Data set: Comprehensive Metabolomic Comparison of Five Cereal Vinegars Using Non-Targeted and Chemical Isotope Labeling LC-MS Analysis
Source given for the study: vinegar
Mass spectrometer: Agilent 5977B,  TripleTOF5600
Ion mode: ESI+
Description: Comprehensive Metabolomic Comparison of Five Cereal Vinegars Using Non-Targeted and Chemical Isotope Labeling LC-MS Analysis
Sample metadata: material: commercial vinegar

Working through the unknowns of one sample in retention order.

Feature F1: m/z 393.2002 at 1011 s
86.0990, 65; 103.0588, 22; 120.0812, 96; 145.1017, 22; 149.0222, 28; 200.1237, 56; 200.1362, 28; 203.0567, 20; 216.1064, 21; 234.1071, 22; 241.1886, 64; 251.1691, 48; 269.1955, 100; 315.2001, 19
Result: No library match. Formula: undetermined. By mass alone: 145.1017 C11H13+, 120.0812 C8H10N+.

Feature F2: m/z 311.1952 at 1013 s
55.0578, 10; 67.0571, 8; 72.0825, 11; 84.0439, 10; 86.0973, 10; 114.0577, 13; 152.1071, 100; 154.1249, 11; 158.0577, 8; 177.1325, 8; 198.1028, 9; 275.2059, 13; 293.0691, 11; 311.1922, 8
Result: Best ion formula, uncertain: C16H27N2O4+. Confidence 0.59.
Peak formulas, by exact mass: 84.0439: C4H6NO+ | 86.0973: C5H12N+ | 152.1071: C9H14NO+

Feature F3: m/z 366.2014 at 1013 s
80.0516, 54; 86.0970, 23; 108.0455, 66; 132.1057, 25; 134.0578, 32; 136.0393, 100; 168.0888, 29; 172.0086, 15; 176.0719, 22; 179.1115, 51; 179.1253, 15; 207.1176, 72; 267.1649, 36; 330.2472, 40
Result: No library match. Formula: undetermined. By mass alone: 108.0455 C6H6NO+, 86.0970 C5H12N+.

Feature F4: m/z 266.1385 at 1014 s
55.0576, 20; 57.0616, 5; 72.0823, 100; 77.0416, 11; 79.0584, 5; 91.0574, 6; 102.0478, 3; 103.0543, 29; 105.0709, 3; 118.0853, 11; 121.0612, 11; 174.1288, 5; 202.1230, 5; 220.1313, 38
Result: Best ion formula, uncertain: C14H20NO4+. The call may need more than this one scan. Some main peaks are unassigned, so the spectrum may be mixed.

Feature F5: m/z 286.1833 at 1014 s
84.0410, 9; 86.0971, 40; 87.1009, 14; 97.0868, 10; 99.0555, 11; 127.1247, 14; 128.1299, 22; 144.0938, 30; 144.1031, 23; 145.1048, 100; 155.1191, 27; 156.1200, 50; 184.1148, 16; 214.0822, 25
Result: Composition C14H25N2O4+; not identified further. What was isolated is the M+1 isotope of that ion.

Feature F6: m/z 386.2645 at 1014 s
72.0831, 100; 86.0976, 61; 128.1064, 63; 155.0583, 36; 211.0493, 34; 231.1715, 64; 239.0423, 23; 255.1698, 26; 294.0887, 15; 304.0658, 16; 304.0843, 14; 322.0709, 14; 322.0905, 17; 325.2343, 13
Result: Ion C19H36N3O5+, likely [M+H]+ of C19H35N3O5; structure open. Confidence 0.95.
Peak formulas, by exact mass: 86.0976: C5H12N+ | 128.1064: C7H14NO+ | 155.0583: C7H9NO3+• | 231.1715: C11H23N2O3+ | 255.1698: C13H23N2O3+ | 325.2343: C17H31N3O3+•

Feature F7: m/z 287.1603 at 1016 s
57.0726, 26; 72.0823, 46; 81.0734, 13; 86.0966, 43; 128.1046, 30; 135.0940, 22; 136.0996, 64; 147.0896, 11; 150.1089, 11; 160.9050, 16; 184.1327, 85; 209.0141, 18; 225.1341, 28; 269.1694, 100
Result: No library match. Formula: undetermined. By mass alone: 86.0966 C5H12N+.

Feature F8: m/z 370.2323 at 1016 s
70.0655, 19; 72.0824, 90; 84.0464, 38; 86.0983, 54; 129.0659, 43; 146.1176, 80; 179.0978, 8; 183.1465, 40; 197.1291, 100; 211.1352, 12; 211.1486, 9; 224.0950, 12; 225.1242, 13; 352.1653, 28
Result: Best ion formula, uncertain: C18H32N3O5+. Confidence 0.80.
Peak formulas, by exact mass: 70.0655: C4H8N+ | 129.0659: C5H9N2O2+ | 146.1176: C7H16NO2+ | 197.1291: C10H17N2O2+ | 211.1352: C15H17N+• | 211.1486: C16H19+ | 225.1242: C11H17N2O3+

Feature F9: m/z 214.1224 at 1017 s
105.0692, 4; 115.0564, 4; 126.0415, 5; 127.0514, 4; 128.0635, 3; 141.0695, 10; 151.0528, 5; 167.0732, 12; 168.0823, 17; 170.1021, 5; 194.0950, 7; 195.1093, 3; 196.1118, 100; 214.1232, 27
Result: Best ion formula, uncertain: C14H16NO+. The call may need more than this one scan. Confidence 0.82.
Peak formulas, by exact mass: 105.0692: C8H9+ | 141.0695: C11H9+ (C3H7NO lost) | 167.0732: C12H9N+• | 196.1118: C14H14N+ (H2O lost) | 214.1232: C14H16NO+ precursor

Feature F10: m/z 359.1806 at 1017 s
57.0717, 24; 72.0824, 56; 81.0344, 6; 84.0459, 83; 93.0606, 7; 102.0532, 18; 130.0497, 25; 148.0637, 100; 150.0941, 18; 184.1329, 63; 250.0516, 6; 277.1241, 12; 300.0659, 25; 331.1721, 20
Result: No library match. Formula: undetermined. By mass alone: 130.0497 C5H8NO3+, 81.0344 C5H5O+.

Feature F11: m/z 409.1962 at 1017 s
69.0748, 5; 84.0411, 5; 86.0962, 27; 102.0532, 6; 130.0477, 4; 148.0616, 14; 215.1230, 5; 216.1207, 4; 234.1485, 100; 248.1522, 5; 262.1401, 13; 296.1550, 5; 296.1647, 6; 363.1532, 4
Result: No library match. Formula: undetermined. By mass alone: 86.0962 C5H12N+.

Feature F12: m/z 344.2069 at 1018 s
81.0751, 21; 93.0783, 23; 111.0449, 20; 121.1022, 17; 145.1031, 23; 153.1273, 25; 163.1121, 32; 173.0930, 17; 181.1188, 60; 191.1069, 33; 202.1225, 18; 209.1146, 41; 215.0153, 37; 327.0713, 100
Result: Best ion formula, uncertain: C17H30NO6+. The call may need more than this one scan. Some main peaks are unassigned, so the spectrum may be mixed.

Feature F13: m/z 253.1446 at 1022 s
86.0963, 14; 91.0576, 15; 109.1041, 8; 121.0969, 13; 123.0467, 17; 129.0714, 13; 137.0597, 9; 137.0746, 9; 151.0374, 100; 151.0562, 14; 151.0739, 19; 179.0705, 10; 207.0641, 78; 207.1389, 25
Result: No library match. Formula: undetermined. Precursor loses CH2O2 to 207.1389. By mass alone: 86.0963 C5H12N+.

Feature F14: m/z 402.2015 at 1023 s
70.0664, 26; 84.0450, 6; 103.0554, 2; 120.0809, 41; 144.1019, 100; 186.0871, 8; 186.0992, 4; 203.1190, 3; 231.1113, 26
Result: Best ion formula, uncertain: C21H28N3O5+. Confidence 0.69.
Peak formulas, by exact mass: 70.0664: C4H8N+ | 84.0450: C4H6NO+ | 120.0809: C8H10N+ | 144.1019: C7H14NO2+ | 186.0871: C7H12N3O3+

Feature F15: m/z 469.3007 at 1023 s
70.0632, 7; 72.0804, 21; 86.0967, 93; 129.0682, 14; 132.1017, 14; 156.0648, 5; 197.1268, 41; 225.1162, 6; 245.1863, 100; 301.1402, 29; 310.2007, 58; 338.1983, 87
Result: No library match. Formula: undetermined. By mass alone: 86.0967 C5H12N+, 72.0804 C4H10N+.

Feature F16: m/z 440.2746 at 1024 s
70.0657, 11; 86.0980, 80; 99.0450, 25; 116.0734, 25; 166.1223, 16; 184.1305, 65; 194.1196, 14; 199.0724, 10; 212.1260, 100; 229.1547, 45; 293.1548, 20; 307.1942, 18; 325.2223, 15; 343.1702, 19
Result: Best ion formula, uncertain: C22H38N3O6+.

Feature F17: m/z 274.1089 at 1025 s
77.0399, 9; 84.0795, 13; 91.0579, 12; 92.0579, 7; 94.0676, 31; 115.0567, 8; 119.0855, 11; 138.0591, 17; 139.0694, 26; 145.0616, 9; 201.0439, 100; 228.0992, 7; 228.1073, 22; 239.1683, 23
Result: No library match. Formula: undetermined. By mass alone: 119.0855 C9H11+.

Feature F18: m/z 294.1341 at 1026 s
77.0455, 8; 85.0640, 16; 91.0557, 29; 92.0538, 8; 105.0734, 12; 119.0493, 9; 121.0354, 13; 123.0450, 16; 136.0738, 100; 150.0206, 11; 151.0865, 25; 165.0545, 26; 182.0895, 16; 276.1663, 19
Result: Best ion formula, uncertain: C15H20NO5+. Class: Carboxylic acids and derivatives. Confidence 0.88.
Peak formulas, by exact mass: 85.0640: C5H9O+ | 119.0493: C8H7O+ | 123.0450: C7H7O2+ | 165.0545: C9H9O3+

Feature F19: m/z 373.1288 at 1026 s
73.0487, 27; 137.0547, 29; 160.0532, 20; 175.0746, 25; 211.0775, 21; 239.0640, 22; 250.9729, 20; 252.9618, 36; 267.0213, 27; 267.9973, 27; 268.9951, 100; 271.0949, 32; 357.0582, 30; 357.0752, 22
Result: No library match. Formula: undetermined. Precursor loses C6H10O5 to 211.0775.

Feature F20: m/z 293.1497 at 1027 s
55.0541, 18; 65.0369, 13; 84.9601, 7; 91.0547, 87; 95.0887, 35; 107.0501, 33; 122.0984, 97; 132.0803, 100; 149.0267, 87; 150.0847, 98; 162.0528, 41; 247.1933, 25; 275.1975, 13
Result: Best ion formula, uncertain: C15H21N2O4+. The call may need more than this one scan. Confidence 0.68.
Peak formulas, by exact mass: 55.0541: C4H7+ | 91.0547: C7H7+ | 107.0501: C7H7O+ | 132.0803: C9H10N+

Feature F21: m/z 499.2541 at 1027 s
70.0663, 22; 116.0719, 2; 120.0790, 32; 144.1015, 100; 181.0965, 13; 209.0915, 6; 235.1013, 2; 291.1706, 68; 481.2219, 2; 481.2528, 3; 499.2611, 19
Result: Ion C26H35N4O6+, likely [M+H]+ of C26H34N4O6; structure open. Confidence 0.81.
Candidates for C26H34N4O6 [M+H]+, with the chance of each: CCOC(=O)C1CCCN1C(=O)C(Cc1ccccc1)NC(=O)C1CCCN1C(=O)C1CCC(=O)N1 (in silico), p=13% | none of these, p=87%
Peak formulas, by exact mass: 70.0663: C4H8N+ | 144.1015: C7H14NO2+ | 181.0965: C9H13N2O2+ | 209.0915: C10H13N2O3+ | 291.1706: C16H23N2O3+ | 499.2611: C26H35N4O6+ precursor

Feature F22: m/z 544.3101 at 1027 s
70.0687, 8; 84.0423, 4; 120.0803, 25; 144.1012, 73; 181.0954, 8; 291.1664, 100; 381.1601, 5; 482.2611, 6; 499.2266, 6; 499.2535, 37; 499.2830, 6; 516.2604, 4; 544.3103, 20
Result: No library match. Formula: undetermined. Precursor loses C2H7N to 499.2535. By mass alone: 120.0803 C8H10N+.

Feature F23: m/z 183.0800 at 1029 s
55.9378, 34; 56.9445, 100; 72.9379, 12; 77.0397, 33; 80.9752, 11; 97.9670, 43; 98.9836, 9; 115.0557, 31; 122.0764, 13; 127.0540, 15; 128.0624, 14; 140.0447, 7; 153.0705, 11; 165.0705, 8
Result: Composition C13H11O+; not identified further. May be an in-source fragment. Some main peaks are unassigned, so the spectrum may be mixed.

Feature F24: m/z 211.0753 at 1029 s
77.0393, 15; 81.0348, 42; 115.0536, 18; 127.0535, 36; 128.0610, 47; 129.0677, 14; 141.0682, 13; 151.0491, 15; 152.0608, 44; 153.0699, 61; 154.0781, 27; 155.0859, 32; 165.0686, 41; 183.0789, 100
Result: Composition C14H11O2+; not identified further. Another ion of the same compound would help confirm this.

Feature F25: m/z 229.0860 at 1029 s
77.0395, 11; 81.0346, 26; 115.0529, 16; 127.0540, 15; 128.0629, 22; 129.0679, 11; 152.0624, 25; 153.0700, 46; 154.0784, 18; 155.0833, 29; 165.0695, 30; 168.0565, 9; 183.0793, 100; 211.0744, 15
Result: Ion C14H13O3+, likely [M+H]+ of C14H12O3; structure open. Confidence 0.99.
Peak formulas, by exact mass: 77.0395: C6H5+ | 81.0346: C5H5O+ | 127.0540: C10H7+ | 128.0629: C10H8+• | 152.0624: C12H8+• | 153.0700: C12H9+ (C2H4O3 lost) | 154.0784: C12H10+• | 165.0695: C13H9+ (CH2O2 + H2O lost) | 211.0744: C14H11O2+ (H2O lost)

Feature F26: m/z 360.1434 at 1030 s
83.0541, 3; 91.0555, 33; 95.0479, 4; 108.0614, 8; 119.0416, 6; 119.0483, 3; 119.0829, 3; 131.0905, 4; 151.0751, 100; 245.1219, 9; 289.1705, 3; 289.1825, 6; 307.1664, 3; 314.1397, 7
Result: Best ion formula, uncertain: C19H22NO6+. Confidence 0.85.
Peak formulas, by exact mass: 151.0751: C9H11O2+ | 314.1397: C18H20NO4+ (CH2O2 lost)

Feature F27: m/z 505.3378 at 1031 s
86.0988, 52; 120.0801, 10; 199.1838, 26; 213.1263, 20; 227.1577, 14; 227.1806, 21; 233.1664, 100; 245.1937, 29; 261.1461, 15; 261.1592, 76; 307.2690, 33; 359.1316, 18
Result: Best ion formula, uncertain: C27H45N4O5+. Confidence 0.68.
Candidates for C27H44N4O5 [M+H]+, with the chance of each: CC(C)CC(N)C(=O)NC(CC(C)C)C(=O)NC(Cc1ccccc1)C(=O)NC(CC(C)C)C(=O)O, p=10% | none of these, p=90%
Peak formulas, by exact mass: 120.0801: C8H10N+ | 227.1806: C17H23+ | 233.1664: C14H21N2O+ | 261.1461: C11H21N2O5+ | 261.1592: C15H21N2O2+ | 307.2690: C14H35N4O3+

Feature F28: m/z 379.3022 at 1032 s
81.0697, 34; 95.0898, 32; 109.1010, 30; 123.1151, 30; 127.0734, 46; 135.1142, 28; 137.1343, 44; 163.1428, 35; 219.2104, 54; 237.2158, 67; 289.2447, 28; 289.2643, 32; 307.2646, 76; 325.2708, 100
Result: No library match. Formula: undetermined. Precursor loses 3 H2O to 325.2708. By mass alone: 109.1010 C8H13+, 81.0697 C6H9+.

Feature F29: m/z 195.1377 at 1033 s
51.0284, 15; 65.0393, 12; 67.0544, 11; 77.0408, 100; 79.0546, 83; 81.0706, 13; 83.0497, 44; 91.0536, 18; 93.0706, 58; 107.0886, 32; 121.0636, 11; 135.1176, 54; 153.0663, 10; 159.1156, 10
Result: Composition C12H19O2+; not identified further. Confidence 1.00.
Peak formulas, by exact mass: 65.0393: C5H5+ | 67.0544: C5H7+ | 79.0546: C6H7+ | 81.0706: C6H9+ | 83.0497: C5H7O+ | 91.0536: C7H7+ | 93.0706: C7H9+ | 135.1176: C10H15+ (C2H4O2 lost)
